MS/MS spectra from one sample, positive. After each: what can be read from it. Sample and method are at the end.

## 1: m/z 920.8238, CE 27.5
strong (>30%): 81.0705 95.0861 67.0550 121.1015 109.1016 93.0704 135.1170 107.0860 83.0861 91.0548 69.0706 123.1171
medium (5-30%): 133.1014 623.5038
Ion formula probably C57H108NO7+. The spectrum may be mixed. tR 18.1 min.

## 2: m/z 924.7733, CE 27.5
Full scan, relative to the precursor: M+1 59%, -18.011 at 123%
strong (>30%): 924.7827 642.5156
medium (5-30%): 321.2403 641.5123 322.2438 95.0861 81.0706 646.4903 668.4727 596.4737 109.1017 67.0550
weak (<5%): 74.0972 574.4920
Ion formula probably C57H104NaO7+. The selected precursor is its M+1 isotope peak. tR 18.1 min.

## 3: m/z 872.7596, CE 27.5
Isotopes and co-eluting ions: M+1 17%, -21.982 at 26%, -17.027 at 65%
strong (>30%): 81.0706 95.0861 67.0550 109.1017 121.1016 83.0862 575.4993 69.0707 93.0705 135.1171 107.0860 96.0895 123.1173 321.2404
Small ions: 109.1017 C8H13+, 107.0860 C8H11+, 95.0861 C7H11+, 93.0705 C7H9+, 83.0862 C6H11+, 81.0706 C6H9+, 69.0707 C5H9+, 67.0550 C5H7+. tR 18.1 min.

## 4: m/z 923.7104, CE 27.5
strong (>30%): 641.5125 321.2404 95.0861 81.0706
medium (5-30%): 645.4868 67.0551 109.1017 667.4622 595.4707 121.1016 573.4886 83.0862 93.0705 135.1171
Ion formula probably C59H96NaO6+. The spectrum may be mixed. tR 18.1 min.
Peaks:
- 67.0551 C5H7+
- 81.0706 C6H9+
- 83.0862 C6H11+
- 93.0705 C7H9+
- 95.0861 C7H11+
- 109.1017 C8H13+
- 321.2404 C18H34NaO3+
- 595.4707 C37H64NaO4+
- 641.5125 C39H70NaO5+
- 645.4868 C41H66NaO4+

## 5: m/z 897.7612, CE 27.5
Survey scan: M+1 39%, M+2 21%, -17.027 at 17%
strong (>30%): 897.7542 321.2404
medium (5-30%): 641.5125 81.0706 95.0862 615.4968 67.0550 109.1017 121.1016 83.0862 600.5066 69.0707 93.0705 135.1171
Small ions: 109.1017 C8H13+, 95.0862 C7H11+, 93.0705 C7H9+, 83.0862 C6H11+, 81.0706 C6H9+, 69.0707 C5H9+, 67.0550 C5H7+. tR 18.2 min.

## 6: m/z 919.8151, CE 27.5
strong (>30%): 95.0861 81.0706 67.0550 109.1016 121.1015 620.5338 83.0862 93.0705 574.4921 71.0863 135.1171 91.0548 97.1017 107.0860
Ion formula probably C57H108NO7+. The spectrum may be mixed. tR 18.2 min.

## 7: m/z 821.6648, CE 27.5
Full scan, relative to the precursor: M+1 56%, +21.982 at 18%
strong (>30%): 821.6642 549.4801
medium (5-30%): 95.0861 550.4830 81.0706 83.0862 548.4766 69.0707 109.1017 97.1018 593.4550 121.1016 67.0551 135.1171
Ion formula probably C51H90NaO6+. This scan alone may not settle the call. (p = 0.79). tR 18.2 min.
Peaks:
- 67.0551 C5H7+
- 69.0707 C5H9+
- 81.0706 C6H9+
- 83.0862 C6H11+
- 95.0861 C7H11+
- 97.1018 C7H13+
- 109.1017 C8H13+
- 593.4550 C37H62NaO4+
- 821.6642 precursor

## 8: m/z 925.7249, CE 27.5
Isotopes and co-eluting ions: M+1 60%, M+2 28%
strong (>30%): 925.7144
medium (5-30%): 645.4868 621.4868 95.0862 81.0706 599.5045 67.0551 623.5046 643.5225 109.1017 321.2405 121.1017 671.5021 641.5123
C59H98NaO6+; most likely C59H98O6 as [M+Na]+. No structure assigned. This scan alone may not settle the call. (p = 0.75). tR 18.2 min.
Peaks:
- 67.0551 C5H7+
- 81.0706 C6H9+
- 95.0862 C7H11+
- 109.1017 C8H13+
- 321.2405 C18H34NaO3+
- 621.4868 C39H66NaO4+
- 641.5123 C39H70NaO5+
- 645.4868 C41H66NaO4+
- 671.5021 C43H68NaO4+

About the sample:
Source: Homo sapiens
Mass spectrometer: Thermo Q Exactive Orbitrap
Clinical group: healthy
Material: adipose tissue
Extract: hexane phase (neutral lipids)
This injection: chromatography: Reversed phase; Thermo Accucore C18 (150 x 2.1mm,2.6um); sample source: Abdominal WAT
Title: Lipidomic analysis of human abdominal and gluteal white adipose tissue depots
